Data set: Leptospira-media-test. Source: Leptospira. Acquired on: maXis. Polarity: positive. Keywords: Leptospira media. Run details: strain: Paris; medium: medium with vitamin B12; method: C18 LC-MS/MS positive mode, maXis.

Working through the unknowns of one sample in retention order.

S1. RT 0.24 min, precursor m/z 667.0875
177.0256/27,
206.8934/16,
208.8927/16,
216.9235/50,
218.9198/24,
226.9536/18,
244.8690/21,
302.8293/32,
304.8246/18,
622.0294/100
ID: Reads as inorganic or metal-containing ion. (p = 0.65)

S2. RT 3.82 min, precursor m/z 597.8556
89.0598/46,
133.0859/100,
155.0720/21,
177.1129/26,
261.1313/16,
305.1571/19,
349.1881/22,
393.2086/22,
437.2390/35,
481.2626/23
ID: By mass alone: 89.0598 C4H9O2+. Formula: undetermined. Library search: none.

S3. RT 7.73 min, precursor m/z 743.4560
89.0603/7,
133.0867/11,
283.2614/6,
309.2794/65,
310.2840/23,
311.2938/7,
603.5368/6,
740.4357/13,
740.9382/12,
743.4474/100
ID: By mass alone: 89.0603 C4H9O2+. Formula: undetermined. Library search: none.

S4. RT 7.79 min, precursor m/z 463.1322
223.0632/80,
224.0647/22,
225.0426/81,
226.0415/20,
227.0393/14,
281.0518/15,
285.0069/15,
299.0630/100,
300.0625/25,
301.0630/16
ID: Formula: undetermined. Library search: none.

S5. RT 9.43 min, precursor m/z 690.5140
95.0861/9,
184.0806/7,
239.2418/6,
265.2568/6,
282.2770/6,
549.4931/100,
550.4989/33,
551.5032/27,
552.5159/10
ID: Precursor loses C2H8NO4P to 549.4931. By mass alone: 95.0861 C7H11+. Formula: undetermined. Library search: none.

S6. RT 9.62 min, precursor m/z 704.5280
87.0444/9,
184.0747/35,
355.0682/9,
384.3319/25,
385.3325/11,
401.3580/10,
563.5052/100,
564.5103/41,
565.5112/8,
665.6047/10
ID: Precursor loses C2H8NO4P to 563.5052. By mass alone: 87.0444 C4H7O2+. Formula: undetermined. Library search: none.

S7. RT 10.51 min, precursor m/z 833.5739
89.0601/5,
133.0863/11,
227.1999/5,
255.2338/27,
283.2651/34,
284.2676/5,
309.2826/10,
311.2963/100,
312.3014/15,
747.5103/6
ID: By mass alone: 89.0601 C4H9O2+. Formula: undetermined. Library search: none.

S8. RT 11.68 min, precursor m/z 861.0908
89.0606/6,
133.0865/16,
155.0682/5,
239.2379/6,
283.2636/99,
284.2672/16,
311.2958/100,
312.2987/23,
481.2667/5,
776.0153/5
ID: By mass alone: 89.0606 C4H9O2+. Formula: undetermined. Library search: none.
